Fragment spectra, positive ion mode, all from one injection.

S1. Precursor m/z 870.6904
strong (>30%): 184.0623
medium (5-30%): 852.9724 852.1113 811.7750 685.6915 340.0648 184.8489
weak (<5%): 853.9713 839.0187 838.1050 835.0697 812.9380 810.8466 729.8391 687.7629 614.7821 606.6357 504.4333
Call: Tentative composition C50H97NO8P+. Much of the strong signal is not assigned to this ion. tR 65.0 min.

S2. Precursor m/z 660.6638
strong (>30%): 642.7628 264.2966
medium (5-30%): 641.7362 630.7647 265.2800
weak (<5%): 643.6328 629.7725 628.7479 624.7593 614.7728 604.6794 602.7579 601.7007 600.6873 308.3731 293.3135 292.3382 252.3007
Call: Composition C44H86NO2+; not identified further. This scan alone may not settle the call. Much of the strong signal is not assigned to this ion. tR 65.1 min.

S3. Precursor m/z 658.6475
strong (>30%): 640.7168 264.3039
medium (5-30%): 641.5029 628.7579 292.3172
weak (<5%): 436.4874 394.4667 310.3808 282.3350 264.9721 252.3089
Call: Composition C44H84NO2+; not identified further. This scan alone may not settle the call. Much of the strong signal is not assigned to this ion. tR 65.2 min.

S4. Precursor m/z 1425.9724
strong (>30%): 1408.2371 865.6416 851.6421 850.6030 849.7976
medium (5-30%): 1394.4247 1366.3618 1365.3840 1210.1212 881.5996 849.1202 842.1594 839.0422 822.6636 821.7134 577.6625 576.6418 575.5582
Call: Tentative composition C79H143O17P2+. This ion alone may not settle the call. Much of the strong signal is not assigned to this ion. tR 65.2 min.

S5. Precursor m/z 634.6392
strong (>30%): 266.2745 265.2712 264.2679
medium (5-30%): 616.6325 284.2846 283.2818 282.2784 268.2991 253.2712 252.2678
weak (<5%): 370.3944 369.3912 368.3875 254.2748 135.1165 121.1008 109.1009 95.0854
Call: Tentative composition C42H82NO2+. What was isolated is the M+2 isotope of that ion. tR 65.2 min.

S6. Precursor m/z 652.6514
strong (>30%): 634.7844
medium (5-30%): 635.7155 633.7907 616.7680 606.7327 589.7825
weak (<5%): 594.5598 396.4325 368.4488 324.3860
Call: Likely inorganic or metal-containing ion. Estimated probability 0.65. tR 65.2 min.

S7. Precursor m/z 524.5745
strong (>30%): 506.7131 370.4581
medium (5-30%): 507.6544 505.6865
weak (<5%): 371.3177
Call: Tentative composition C35H74NO+. tR 65.4 min.

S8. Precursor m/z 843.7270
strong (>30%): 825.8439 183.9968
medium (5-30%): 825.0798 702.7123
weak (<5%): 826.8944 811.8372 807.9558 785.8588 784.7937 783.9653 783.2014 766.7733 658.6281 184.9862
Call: Composition C49H100N2O6P+; not identified further. This scan alone may not settle the call. Much of the strong signal is not assigned to this ion. tR 65.8 min.

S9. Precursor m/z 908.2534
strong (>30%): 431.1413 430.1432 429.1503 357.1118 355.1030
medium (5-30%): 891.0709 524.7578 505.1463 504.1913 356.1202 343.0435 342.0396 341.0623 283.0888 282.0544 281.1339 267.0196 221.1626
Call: Likely siloxane background ion. This scan alone may not settle the call. Estimated probability 0.93. tR 65.9 min.

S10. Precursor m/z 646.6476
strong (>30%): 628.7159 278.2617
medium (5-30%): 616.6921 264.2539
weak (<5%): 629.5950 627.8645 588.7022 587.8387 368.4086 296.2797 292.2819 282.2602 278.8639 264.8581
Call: Composition C43H84NO2+; not identified further. This scan alone may not settle the call. Much of the strong signal is not assigned to this ion. tR 65.9 min.

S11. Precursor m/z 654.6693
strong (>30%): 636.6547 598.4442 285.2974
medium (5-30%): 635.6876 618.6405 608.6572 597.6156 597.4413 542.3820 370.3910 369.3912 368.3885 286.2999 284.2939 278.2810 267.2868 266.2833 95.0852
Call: Likely inorganic or metal-containing ion. This scan alone may not settle the call. Estimated probability 0.77. tR 66.0 min.

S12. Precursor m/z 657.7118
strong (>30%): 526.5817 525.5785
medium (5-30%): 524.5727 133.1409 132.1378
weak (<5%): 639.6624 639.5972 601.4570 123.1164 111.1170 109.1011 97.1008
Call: Likely inorganic or metal-containing ion. Estimated probability 0.80. tR 66.0 min.

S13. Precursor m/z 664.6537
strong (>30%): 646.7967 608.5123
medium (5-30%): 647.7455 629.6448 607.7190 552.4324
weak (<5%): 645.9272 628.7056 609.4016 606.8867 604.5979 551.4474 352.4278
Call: Likely inorganic or metal-containing ion. Estimated probability 0.65. tR 66.0 min.

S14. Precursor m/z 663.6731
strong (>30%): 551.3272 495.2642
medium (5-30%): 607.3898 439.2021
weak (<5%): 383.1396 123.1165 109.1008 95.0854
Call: Tentative composition C43H87N2O2+. This ion alone may not settle the call. Much of the strong signal is not assigned to this ion. tR 66.1 min.

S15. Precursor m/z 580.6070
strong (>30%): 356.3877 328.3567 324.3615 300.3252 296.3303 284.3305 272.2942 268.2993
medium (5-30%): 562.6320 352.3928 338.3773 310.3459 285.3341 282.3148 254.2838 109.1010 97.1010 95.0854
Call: Low-mass fragments fit 109.1010 C8H13+, 97.1010 C7H13+, 95.0854 C7H11+. tR 66.3 min.

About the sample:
Organism: Homo sapiens
Instrument: LTQ Orbitrap Velos
Preparation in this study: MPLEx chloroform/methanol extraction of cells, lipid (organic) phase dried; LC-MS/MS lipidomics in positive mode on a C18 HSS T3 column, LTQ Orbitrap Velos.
Sample metadata: method: lipidomics LC-MS/MS, HSST3 column, positive mode; time: 24 h; treatment: mock infection (control); material: primary lung fibroblasts
Project: Primary human fibroblasts Lipidome response to an icMERS coronavirus (GNPS)
Accession: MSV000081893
